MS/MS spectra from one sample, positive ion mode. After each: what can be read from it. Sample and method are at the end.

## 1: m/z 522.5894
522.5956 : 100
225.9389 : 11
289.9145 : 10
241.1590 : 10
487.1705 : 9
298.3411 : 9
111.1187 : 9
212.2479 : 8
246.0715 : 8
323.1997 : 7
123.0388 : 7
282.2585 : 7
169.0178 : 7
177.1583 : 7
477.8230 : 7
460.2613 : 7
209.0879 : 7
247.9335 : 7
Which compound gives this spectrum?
Ion formula probably C36H76N+. A better scan would help confirm this. It comes off at 6.3 min.

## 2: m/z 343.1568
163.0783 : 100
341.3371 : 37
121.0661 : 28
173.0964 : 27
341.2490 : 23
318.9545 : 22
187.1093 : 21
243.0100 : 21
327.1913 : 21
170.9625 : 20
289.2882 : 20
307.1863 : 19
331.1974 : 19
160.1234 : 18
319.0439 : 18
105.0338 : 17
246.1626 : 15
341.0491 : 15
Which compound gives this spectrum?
Ion formula probably C20H23O5+. A better scan would help confirm this. Much of the strong signal is not assigned to this ion. It comes off at 6.4 min.

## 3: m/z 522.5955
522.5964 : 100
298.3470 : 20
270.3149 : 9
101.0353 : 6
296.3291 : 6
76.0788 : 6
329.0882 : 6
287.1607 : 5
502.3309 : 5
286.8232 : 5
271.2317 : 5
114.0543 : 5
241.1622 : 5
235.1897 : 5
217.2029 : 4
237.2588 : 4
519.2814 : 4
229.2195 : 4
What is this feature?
Ion formula probably C36H76N+. It comes off at 6.5 min.

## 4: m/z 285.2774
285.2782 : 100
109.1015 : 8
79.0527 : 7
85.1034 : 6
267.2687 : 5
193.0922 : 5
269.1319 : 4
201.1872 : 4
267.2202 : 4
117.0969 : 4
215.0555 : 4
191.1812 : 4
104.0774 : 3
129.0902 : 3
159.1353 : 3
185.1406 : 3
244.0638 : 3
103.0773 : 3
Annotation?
Ion formula probably C18H37O2+. It comes off at 6.6 min.

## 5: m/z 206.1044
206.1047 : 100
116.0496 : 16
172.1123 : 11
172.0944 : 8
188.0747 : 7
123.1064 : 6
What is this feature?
The ion is C9H20NS2+. A better scan would help confirm this. It comes off at 6.7 min.

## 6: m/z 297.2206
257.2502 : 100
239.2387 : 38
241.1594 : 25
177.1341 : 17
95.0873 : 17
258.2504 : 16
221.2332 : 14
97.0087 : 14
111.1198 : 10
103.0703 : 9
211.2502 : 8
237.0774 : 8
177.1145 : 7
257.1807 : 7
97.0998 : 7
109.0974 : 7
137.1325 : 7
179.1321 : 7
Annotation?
Losses from the precursor: C4H8 to 241.1594. By mass alone: 97.0998 C7H13+. It comes off at 6.7 min.

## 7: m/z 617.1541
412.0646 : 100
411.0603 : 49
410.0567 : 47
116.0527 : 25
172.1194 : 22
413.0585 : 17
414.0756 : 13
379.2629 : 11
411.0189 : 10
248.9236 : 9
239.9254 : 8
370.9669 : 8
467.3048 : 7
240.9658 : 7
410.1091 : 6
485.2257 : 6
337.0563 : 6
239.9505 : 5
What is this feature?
Losses from the precursor: C8H13NO5 to 414.0756. It comes off at 6.8 min.

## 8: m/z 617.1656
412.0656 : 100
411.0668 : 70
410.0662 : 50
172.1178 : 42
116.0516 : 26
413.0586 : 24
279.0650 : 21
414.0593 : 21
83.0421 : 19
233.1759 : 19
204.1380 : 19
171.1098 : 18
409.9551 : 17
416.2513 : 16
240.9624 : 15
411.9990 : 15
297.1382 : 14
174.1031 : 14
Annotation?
Unknown. It comes off at 8.3 min.

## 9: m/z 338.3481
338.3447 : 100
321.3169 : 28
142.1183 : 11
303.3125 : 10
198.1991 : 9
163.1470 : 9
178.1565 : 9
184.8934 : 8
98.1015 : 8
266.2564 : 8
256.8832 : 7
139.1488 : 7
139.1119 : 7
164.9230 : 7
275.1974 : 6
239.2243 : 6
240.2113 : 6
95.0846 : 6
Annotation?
Losses from the precursor: H2O + NH3 to 303.3125. It comes off at 8.4 min.

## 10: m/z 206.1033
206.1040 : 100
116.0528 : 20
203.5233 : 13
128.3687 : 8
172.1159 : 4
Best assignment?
Ion formula probably C9H20NS2+. Confidence 0.66. It comes off at 9.0 min.
Structure candidates for C9H19NS2 [M+H]+, most likely first: dibutyldithiocarbamic acid, CCCCN(CCCC)C(=S)S 0.30; none of these 0.70
Fragment ions: 116.0528 C5H10NS+ (C4H10S lost); 172.1159 C9H18NS+ (H2S lost); 206.1040 C9H20NS2+ (precursor)

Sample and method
Mass spectrometer: maXis
Run type: blank
Dataset: Staphylococcus healthy skin isolates
